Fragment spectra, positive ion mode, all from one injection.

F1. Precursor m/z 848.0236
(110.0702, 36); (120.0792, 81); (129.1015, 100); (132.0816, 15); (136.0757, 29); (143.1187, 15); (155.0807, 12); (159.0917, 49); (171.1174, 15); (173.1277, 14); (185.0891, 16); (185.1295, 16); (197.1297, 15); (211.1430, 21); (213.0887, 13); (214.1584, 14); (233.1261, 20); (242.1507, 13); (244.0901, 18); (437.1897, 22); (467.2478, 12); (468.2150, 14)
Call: By mass alone: 171.1174 C13H15+, 143.1187 C7H15N2O+, 132.0816 C9H10N+. No confident formula. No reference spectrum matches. Retention time: 473 s.

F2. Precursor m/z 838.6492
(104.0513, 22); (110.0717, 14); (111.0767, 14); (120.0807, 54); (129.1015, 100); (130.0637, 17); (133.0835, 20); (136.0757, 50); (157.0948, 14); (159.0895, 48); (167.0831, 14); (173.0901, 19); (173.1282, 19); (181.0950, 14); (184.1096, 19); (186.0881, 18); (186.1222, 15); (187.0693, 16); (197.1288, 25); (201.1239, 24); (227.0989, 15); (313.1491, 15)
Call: By mass alone: 120.0807 C8H10N+. No confident formula. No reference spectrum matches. Retention time: 476 s.

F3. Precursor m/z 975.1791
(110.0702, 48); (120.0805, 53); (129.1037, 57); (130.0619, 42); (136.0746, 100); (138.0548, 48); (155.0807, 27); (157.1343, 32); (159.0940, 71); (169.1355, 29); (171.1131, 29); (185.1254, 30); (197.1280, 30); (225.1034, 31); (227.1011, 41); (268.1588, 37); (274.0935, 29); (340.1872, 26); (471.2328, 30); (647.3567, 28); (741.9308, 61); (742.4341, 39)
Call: By mass alone: 157.1343 C8H17N2O+, 120.0805 C8H10N+. No confident formula. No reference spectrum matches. Retention time: 479 s.

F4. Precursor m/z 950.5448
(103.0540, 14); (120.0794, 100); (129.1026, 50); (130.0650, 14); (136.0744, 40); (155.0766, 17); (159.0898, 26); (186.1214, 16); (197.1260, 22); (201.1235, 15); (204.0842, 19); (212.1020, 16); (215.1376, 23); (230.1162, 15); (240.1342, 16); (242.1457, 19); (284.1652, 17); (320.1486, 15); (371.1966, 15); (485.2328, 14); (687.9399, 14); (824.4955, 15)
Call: By mass alone: 130.0650 C9H8N+, 103.0540 C8H7+. No confident formula. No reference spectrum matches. Retention time: 479 s.

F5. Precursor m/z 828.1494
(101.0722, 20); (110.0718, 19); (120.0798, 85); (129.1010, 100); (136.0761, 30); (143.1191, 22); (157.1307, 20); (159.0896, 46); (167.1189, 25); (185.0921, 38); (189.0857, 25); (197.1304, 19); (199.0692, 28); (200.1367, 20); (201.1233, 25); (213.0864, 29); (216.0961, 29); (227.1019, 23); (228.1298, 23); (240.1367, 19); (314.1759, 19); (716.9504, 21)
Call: By mass alone: 167.1189 C9H15N2O+, 136.0761 C8H10NO+. No confident formula. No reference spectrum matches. Retention time: 497 s.

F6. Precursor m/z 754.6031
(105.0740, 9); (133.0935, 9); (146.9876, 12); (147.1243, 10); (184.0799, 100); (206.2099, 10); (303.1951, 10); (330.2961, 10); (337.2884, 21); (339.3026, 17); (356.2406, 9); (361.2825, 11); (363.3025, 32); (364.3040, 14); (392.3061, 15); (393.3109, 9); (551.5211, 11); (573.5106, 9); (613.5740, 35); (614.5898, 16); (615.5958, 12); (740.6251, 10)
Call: Neutral losses: C8H13NO5 to 551.5211. By mass alone: 147.1243 C5H15N4O+. No confident formula. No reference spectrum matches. Retention time: 750 s.

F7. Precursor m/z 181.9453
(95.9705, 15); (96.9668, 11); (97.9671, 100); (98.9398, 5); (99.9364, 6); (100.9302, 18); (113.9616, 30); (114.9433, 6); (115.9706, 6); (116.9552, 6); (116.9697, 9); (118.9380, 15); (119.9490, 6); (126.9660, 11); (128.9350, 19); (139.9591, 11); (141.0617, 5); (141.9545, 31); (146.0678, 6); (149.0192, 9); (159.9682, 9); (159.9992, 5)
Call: Likely inorganic or metal-containing ion. Retention time: 1022 s.

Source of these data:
Organism: Homo sapiens
Acquired on: maXis
Study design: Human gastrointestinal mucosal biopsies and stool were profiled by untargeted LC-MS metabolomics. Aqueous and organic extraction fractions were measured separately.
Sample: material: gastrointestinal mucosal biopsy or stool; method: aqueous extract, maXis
Project: Human dataset
